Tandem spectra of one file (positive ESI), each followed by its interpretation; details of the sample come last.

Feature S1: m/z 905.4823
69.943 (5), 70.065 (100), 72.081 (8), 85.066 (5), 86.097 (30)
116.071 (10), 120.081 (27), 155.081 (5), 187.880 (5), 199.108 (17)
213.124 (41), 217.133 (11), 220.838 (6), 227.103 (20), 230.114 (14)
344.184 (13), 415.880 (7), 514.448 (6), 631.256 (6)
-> Peaks explained: 213.124 C10H17N2O3+, 86.097 C5H12N+, 70.065 C4H8N+. Likely formula C46H64N8O11 ([M+H]+, ion C46H65N8O11+). Estimated probability 0.87. It comes off at 375 s.
Structure candidates for C46H64N8O11 [M+H]+, most likely first: CC(NC(=O)C(NC(=O)C(N)Cc1ccccc1)C(C)C)C(=O)N1CCCC1C(=O)NC(Cc1ccccc1)C(=O)N1CCCC1C(=O)NC(CCC(=O)O)C(=O)NC(C(=O)O)C(C)C (0.07) | CC(NC(=O)C(N)C(C)C)C(=O)N1CCCC1C(=O)NC(Cc1ccccc1)C(=O)N1CCCC1C(=O)NC(CCC(=O)O)C(=O)NC(C(=O)NC(Cc1ccccc1)C(=O)O)C(C)C (0.05) | something else (0.88)

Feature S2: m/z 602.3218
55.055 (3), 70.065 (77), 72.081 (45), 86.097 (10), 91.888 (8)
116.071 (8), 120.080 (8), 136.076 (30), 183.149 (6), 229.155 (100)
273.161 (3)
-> Low-mass fragments fit 136.076 C8H10NO+, 72.081 C4H10N+, 70.065 C4H8N+. Commonly read as 136.076 (tyrosine immonium), 70.065 (proline immonium), though other structures fit. No confident formula. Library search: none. It comes off at 383 s.

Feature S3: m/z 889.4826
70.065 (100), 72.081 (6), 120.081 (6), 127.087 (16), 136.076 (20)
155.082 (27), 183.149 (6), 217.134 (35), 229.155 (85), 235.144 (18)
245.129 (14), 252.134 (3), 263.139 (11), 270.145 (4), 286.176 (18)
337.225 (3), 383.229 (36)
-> Peaks explained: 229.155 C11H21N2O3+, 217.134 C13H17N2O+, 70.065 C4H8N+. Tentatively CCC(C)C(NC(=O)C1CCCN1C(=O)CNC(=O)C1CCCN1C(=O)C(Cc1ccccc1)NC(=O)C1CCCN1C(=O)C(Cc1ccc(O)cc1)NC(=O)C(N)C(C)C)C(=O)O or a related isomer (C46H64N8O10, [M+H]+). Class: Carboxylic acids and derivatives. Estimated probability 0.52. It comes off at 379 s.
Structure candidates for C46H64N8O10 [M+H]+, most likely first: CCC(C)C(NC(=O)C1CCCN1C(=O)CNC(=O)C1CCCN1C(=O)C(Cc1ccccc1)NC(=O)C1CCCN1C(=O)C(Cc1ccc(O)cc1)NC(=O)C(N)C(C)C)C(=O)O (0.23) | CCC(C)C(NC(=O)C1CCCN1C(=O)CNC(=O)C1CCCN1C(=O)C(Cc1ccccc1)NC(=O)C1CCCN1C(=O)C(NC(=O)C(N)Cc1ccc(O)cc1)C(C)C)C(=O)O (in silico) (0.03) | something else (0.74)

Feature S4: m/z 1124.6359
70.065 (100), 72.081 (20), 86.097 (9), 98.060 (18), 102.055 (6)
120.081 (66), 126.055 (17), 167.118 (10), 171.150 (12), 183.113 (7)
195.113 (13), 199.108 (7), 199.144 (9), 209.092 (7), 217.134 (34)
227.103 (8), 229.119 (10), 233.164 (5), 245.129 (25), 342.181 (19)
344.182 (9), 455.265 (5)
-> Low-mass fragments fit 120.081 C8H10N+, 72.081 C4H10N+, 70.065 C4H8N+. Commonly read as 120.081 (phenylalanine immonium), 70.065 (proline immonium), though other structures fit. No confident formula. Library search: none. It comes off at 376 s.

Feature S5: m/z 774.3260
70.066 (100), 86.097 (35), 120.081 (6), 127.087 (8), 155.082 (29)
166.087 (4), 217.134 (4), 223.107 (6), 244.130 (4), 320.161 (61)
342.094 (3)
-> Low-mass fragments fit 155.082 C7H11N2O2+, 86.097 C5H12N+, 70.066 C4H8N+. Commonly read as 86.097 (leucine or isoleucine immonium), 70.066 (proline immonium), though other structures fit. No confident formula. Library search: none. It comes off at 384 s.

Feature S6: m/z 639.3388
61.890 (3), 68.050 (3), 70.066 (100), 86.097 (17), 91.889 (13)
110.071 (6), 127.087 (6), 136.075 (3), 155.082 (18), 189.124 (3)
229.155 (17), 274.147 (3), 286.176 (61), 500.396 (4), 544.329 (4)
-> Low-mass fragments fit 155.082 C7H11N2O2+, 86.097 C5H12N+, 70.066 C4H8N+. Commonly read as 86.097 (leucine or isoleucine immonium), 70.066 (proline immonium), though other structures fit. No confident formula. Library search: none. It comes off at 381 s.

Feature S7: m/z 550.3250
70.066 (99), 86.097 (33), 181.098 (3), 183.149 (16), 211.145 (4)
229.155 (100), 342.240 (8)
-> Low-mass fragments fit 86.097 C5H12N+, 70.066 C4H8N+. Commonly read as 86.097 (leucine or isoleucine immonium), 70.066 (proline immonium), though other structures fit. No confident formula. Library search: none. It comes off at 384 s.

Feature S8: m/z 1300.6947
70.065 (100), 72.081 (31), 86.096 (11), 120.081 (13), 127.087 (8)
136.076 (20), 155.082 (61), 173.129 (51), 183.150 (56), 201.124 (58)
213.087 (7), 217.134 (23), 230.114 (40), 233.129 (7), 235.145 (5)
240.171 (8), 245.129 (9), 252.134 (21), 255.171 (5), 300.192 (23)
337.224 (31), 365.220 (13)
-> Fragment formulas: 230.114 C9H16N3O4+, 201.124 C9H17N2O3+, 183.150 C10H19N2O+, 173.129 C8H17N2O2+, 155.082 C7H11N2O2+, 70.065 C4H8N+. Best ion formula, uncertain: C64H94N13O16+. Estimated probability 0.59. It comes off at 388 s.

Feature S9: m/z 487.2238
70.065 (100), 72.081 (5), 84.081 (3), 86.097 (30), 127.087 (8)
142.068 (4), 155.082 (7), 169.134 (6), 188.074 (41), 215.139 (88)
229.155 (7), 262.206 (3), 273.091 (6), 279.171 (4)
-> Low-mass fragments fit 127.087 C6H11N2O+, 86.097 C5H12N+, 70.065 C4H8N+. Commonly read as 86.097 (leucine or isoleucine immonium), 70.065 (proline immonium), though other structures fit. No confident formula. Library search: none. It comes off at 380 s.

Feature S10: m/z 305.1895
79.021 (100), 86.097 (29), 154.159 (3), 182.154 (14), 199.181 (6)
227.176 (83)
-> Candidate ion formulas, none certain: C14H29N2O3S+ (score 0.60, explains 100%). The first would be C14H28N2O3S as [M+H]+. If C14H29N2O3S+: main product ions: 227.176 C12H23N2O2+, 199.181 C11H23N2O+, 182.154 C11H20NO+, 86.097 C5H12N+, 79.021 C2H7OS+. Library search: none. It comes off at 376 s.

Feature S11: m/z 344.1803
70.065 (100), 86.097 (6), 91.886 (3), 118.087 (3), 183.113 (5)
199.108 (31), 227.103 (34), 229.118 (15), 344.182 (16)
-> Assigned ions: 229.118 C10H17N2O4+, 227.103 C10H15N2O4+, 199.108 C9H15N2O3+, 183.113 C9H15N2O2+, 86.097 C5H12N+, 70.065 C4H8N+. Likely Pro-Glu-Val, CC(C)C(NC(=O)C(CCC(=O)O)NC(=O)C1CCCN1)C(=O)O or a close isomer (C15H25N3O6, [M+H]+). Estimated probability 0.77. It comes off at 377 s.
Structure candidates for C15H25N3O6 [M+H]+, most likely first: Pro-Glu-Val, CC(C)C(NC(=O)C(CCC(=O)O)NC(=O)C1CCCN1)C(=O)O (0.77) | something else (0.23)

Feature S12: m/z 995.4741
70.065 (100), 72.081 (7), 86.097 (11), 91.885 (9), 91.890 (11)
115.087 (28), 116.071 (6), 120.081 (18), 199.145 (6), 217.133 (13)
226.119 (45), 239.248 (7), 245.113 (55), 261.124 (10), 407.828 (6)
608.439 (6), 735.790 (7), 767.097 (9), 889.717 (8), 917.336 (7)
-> Likely formula C47H64N10O14 ([M+H]+, ion C47H65N10O14+). The selected precursor is its M+2 isotope peak. Estimated probability 0.74. It comes off at 381 s.

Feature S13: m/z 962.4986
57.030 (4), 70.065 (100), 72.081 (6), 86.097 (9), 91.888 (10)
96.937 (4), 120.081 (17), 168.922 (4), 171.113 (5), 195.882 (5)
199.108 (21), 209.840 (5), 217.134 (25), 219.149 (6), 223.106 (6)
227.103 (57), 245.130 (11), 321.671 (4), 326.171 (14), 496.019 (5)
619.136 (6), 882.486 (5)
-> Assigned ions: 326.171 C15H24N3O5+, 227.103 C10H15N2O4+, 217.134 C13H17N2O+, 199.108 C9H15N2O3+, 120.081 C8H10N+, 70.065 C4H8N+. Likely formula C48H67N9O12 ([M+H]+, ion C48H68N9O12+). Estimated probability 0.89. It comes off at 380 s.
Structure candidates for C48H67N9O12 [M+H]+, most likely first: CC(NC(=O)C(N)C(C)C)C(=O)N1CCCC1C(=O)NC(Cc1ccccc1)C(=O)N1CCCC1C(=O)NC(CCC(=O)O)C(=O)NC(C(=O)NC(Cc1ccccc1)C(=O)NCC(=O)O)C(C)C (in silico) (0.10) | something else (0.90)

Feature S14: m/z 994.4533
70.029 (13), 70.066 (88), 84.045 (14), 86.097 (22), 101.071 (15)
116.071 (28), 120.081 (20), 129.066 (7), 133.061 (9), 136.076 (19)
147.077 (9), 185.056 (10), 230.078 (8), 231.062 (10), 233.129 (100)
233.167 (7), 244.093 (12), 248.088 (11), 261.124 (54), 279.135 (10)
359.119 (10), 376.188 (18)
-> Low-mass fragments fit 116.071 C5H10NO2+, 86.097 C5H12N+, 70.066 C4H8N+. Commonly read as 86.097 (leucine or isoleucine immonium), 70.066 (proline immonium), though other structures fit. No confident formula. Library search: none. It comes off at 376 s.

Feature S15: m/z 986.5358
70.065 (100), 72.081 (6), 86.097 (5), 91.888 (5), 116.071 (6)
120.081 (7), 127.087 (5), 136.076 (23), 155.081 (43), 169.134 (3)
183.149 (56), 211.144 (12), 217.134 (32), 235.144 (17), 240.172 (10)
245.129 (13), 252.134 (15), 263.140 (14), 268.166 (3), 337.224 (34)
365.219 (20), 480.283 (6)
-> Fragment formulas: 183.149 C10H19N2O+, 70.065 C4H8N+. Tentatively CCC(C)C(NC(=O)C1CCCN1C(=O)CNC(=O)C1CCCN1C(=O)C(Cc1ccccc1)NC(=O)C1CCCN1C(=O)C(Cc1ccc(O)cc1)NC(=O)C(N)C(C)C)C(=O)N1CCCC1C(=O)O or a related isomer (C51H71N9O11, [M+H]+). Estimated probability 0.52. It comes off at 381 s.
Structure candidates for C51H71N9O11 [M+H]+, most likely first: CCC(C)C(NC(=O)C1CCCN1C(=O)CNC(=O)C1CCCN1C(=O)C(Cc1ccccc1)NC(=O)C1CCCN1C(=O)C(Cc1ccc(O)cc1)NC(=O)C(N)C(C)C)C(=O)N1CCCC1C(=O)O (0.35) | something else (0.65)

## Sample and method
Organism: Bacteroides thetaiotaomicron
Acquired on: Q Exactive
Preparation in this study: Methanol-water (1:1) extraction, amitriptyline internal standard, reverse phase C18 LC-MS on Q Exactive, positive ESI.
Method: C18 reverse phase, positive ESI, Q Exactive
Material: culture supernatant
Time: 24 h
Setting: anaerobic
Strain: VPI-5482
Extract: methanol-water (1:1)
Treatment: reference chemical mix
Dose: 100 uL
Medium: diluted BHI
Data set: Bacteroides thetaiotaomicron
Accession: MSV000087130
